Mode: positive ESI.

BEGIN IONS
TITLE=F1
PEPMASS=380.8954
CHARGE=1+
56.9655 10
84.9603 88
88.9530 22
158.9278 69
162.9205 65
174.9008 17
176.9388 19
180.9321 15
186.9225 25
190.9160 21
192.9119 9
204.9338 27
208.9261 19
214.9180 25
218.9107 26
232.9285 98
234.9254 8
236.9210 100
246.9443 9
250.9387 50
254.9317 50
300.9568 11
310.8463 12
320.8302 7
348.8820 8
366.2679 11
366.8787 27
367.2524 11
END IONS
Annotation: Reads as inorganic or metal-containing ion. (p = 0.80) The spectrum may be mixed. Retention 713 s. Energy setting: 40.

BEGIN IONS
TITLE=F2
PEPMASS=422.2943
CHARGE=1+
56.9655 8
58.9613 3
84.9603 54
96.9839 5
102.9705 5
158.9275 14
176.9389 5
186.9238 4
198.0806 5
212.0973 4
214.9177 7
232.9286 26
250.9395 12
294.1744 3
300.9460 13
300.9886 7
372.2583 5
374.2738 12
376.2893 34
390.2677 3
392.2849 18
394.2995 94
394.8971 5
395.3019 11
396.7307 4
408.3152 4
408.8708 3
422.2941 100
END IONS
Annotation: Precursor loses CO to 394.2995, CH2O to 392.2849, CH2O2 to 376.2893. Retention 714 s. Energy setting: 40.

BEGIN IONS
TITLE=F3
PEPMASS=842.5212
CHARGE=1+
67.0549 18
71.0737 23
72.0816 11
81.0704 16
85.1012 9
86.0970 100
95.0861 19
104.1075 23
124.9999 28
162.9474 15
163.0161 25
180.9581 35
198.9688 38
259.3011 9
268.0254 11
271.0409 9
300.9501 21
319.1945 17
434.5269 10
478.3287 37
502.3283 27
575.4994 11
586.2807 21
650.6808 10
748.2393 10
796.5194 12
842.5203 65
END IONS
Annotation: Precursor loses CH2O2 to 796.5194. Fragments with one fitting formula: 104.1075 C5H14NO+, 95.0861 C7H11+, 86.0970 C5H12N+, 85.1012 C6H13+, 81.0704 C6H9+, 72.0816 C4H10N+, 67.0549 C5H7+. Commonly read as 104.1075 (choline), 86.0970 (leucine or isoleucine immonium), though other structures fit. Retention 714 s. Energy setting: 40.

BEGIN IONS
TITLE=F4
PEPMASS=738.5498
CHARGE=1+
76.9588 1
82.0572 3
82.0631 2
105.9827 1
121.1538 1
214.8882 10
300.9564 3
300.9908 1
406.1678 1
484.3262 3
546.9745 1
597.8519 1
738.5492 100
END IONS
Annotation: Tentative composition C40H77NNaO9+. This scan alone may not settle the call. Retention 713 s. Energy setting: 40.

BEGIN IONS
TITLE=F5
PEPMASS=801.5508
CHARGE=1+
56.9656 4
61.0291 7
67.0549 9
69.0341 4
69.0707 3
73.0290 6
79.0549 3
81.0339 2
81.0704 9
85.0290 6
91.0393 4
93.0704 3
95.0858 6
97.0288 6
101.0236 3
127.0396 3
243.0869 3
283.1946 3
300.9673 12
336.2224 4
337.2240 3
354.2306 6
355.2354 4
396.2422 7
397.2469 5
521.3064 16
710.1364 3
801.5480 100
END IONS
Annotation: Fragments with one fitting formula: 127.0396 C6H7O3+, 101.0236 C4H5O3+, 97.0288 C5H5O2+, 95.0858 C7H11+, 93.0704 C7H9+, 91.0393 C3H7O3+, 85.0290 C4H5O2+, 81.0704 C6H9+, 81.0339 C5H5O+, 79.0549 C6H7+, 73.0290 C3H5O2+, 69.0707 C5H9+, 69.0341 C4H5O+, 67.0549 C5H7+, 61.0291 C2H5O2+. Retention 711 s. Energy setting: 40.

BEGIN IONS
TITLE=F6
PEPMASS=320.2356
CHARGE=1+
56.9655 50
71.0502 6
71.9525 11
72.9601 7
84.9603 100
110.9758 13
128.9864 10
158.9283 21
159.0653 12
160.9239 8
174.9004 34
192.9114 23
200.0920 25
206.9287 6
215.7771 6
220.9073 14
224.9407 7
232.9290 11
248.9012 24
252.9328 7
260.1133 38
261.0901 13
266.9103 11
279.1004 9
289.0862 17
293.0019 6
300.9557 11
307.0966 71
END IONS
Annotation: Tentative composition C18H35KNO+. This ion alone may not settle the call. Much of the strong signal is not assigned to this ion. Retention 714 s. Energy setting: 40.

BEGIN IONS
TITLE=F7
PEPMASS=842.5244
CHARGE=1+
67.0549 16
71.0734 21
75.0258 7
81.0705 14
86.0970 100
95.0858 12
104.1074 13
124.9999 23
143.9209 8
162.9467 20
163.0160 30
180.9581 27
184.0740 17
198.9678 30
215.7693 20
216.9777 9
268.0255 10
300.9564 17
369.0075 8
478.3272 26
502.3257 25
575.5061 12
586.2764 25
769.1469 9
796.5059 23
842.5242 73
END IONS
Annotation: Fragments with one fitting formula: 104.1074 C5H14NO+, 95.0858 C7H11+, 86.0970 C5H12N+, 81.0705 C6H9+, 67.0549 C5H7+. Retention 714 s. Energy setting: 40.

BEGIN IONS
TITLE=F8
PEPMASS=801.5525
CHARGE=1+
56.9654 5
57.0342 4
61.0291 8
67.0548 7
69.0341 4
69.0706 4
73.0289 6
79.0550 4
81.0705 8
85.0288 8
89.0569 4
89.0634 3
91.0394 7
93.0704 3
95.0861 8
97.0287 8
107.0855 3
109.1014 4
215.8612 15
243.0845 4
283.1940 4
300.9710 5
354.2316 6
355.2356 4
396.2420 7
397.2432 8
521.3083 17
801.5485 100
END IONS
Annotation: Fragments with one fitting formula: 109.1014 C8H13+, 107.0855 C8H11+, 97.0287 C5H5O2+, 95.0861 C7H11+, 93.0704 C7H9+, 91.0394 C3H7O3+, 85.0288 C4H5O2+, 81.0705 C6H9+, 79.0550 C6H7+, 73.0289 C3H5O2+, 69.0706 C5H9+, 69.0341 C4H5O+, 67.0548 C5H7+, 61.0291 C2H5O2+, 57.0342 C3H5O+. Retention 712 s. Energy setting: 40.

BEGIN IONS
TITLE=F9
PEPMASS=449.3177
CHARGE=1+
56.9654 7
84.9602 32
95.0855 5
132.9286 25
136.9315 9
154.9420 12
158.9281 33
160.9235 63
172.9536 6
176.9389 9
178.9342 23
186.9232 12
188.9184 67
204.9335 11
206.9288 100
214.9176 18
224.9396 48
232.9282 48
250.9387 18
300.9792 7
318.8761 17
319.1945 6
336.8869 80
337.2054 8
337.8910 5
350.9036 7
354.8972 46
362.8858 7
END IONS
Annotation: Tentative composition C29H46KO+. This ion alone may not settle the call. Much of the strong signal is not assigned to this ion. Retention 714 s. Energy setting: 40.

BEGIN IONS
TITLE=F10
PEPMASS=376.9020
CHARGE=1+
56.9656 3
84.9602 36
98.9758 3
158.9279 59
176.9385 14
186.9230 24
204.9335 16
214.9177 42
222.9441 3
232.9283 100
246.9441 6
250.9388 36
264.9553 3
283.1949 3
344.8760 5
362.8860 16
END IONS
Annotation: Reads as inorganic or metal-containing ion. (p = 0.80). Retention 712 s. Energy setting: 40.

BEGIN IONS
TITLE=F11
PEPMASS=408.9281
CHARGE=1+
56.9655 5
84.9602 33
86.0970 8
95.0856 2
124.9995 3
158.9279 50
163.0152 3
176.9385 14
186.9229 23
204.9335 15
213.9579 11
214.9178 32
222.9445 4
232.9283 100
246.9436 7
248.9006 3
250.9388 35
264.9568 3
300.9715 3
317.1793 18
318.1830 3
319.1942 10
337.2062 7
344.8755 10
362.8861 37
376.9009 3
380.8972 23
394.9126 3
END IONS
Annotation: Reads as inorganic or metal-containing ion. (p = 0.80). Retention 712 s. Energy setting: 40.

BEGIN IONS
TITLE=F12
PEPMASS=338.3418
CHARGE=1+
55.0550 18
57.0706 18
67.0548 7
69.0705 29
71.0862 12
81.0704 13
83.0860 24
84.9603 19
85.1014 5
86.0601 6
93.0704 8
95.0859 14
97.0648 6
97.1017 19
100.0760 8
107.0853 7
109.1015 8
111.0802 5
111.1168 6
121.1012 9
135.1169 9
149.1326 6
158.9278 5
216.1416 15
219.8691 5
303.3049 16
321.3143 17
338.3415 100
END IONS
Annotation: Tentatively the lipid FA 22:1 amide (C22H43NO, [M+H]+). (p = 0.56). Retention 713 s. Energy setting: 40.
Fragment ions: 55.0550: C4H7+; 57.0706: C4H9+; 67.0548: C5H7+; 69.0705: C5H9+; 71.0862: C5H11+; 81.0704: C6H9+; 83.0860: C6H11+; 85.1014: C6H13+; 86.0601: C4H8NO+; 93.0704: C7H9+; 95.0859: C7H11+; 97.0648: C6H9O+; 97.1017: C7H13+; 100.0760: C5H10NO+; 107.0853: C8H11+; 109.1015: C8H13+; 111.0802: C7H11O+; 111.1168: C8H15+; 121.1012: C9H13+; 135.1169: C10H15+; 149.1326: C11H17+; 303.3049: C22H39+; 338.3415: C22H44NO+ precursor

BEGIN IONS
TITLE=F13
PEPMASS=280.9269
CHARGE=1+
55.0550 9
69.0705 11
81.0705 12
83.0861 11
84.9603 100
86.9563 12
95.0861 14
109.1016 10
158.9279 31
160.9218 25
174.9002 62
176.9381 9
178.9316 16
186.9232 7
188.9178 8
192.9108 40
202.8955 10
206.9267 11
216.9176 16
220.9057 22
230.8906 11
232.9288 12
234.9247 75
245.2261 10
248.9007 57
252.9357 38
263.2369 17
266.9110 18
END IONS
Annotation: Reads as inorganic or metal-containing ion. (p = 0.80) The spectrum may be mixed. Retention 713 s. Energy setting: 40.

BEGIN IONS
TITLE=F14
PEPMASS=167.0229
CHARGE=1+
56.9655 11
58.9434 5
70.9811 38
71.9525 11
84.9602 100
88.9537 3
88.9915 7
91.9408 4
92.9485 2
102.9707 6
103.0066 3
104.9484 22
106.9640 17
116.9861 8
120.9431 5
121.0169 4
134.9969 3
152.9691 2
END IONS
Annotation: Reads as inorganic or metal-containing ion. (p = 0.80). Retention 712 s. Energy setting: 40.

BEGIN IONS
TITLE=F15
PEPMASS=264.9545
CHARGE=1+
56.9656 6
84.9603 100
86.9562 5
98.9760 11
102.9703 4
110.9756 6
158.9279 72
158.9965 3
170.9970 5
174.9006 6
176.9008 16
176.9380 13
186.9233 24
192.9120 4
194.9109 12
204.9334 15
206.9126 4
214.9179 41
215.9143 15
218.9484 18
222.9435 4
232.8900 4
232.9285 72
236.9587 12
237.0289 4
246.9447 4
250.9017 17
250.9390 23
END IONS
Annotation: Reads as inorganic or metal-containing ion. (p = 0.80). Retention 714 s. Energy setting: 40.

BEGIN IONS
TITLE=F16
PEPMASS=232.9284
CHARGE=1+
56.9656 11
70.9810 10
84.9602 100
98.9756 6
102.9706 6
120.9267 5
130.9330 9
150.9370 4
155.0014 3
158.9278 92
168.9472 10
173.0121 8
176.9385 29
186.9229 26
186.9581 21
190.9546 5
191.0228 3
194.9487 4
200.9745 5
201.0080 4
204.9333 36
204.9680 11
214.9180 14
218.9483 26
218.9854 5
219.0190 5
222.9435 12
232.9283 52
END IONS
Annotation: Reads as inorganic or metal-containing ion. (p = 0.80). Retention 712 s. Energy setting: 40.

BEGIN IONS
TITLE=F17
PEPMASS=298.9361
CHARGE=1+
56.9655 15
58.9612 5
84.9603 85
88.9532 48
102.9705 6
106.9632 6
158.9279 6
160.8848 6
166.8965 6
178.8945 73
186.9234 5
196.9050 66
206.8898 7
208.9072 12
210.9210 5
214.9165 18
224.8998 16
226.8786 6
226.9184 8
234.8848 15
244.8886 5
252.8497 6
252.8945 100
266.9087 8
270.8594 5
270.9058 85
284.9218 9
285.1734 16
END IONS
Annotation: Reads as inorganic or metal-containing ion. (p = 0.80). Retention 713 s. Energy setting: 40.

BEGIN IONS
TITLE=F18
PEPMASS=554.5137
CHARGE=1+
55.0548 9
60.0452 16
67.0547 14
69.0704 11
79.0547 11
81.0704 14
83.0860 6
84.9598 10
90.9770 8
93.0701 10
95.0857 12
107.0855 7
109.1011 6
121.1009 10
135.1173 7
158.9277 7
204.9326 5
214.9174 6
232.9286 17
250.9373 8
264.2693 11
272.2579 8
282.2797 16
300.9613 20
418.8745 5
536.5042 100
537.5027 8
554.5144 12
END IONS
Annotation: Tentatively the lipid Cer 34:1;O3 (C34H67NO4, [M+H]+). (p = 0.58). Retention 714 s. Energy setting: 40.
Fragment ions: 55.0548: C4H7+; 60.0452: C2H6NO+; 67.0547: C5H7+; 69.0704: C5H9+; 79.0547: C6H7+; 81.0704: C6H9+; 83.0860: C6H11+; 93.0701: C7H9+; 95.0857: C7H11+; 107.0855: C8H11+; 109.1011: C8H13+; 121.1009: C9H13+; 135.1173: C10H15+; 264.2693: C18H34N+; 282.2797: C18H36NO+; 536.5042: C34H66NO3+; 554.5144: C34H68NO4+ precursor

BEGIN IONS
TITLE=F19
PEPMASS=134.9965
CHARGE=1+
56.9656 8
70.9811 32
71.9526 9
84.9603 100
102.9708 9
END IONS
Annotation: Reads as inorganic or metal-containing ion. (p = 0.80). Retention 713 s. Energy setting: 40.

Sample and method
Species: Triticum aestivum
Instrument: Thermo Q Exactive HF-X Orbitrap
Sample metadata: strain: Zhengmai 7698; extract: 80% methanol; method: positive polarity, C18; material: grain; cultivar: ZM7698; chromatography: Reversed phase; Thermo Hypersil GOLD C18 (100 x 2.1mm, 1.9um)
Data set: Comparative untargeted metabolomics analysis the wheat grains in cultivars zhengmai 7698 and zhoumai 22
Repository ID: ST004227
